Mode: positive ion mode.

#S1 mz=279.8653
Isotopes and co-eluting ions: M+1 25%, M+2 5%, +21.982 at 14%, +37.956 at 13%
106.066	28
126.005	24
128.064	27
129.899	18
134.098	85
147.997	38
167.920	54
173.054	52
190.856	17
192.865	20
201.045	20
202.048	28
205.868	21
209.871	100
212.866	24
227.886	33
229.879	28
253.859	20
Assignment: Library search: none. Formula: undetermined. tR 0.4 min. CE 15.

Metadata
Mass spectrometer: Waters SYNAPT G2-S
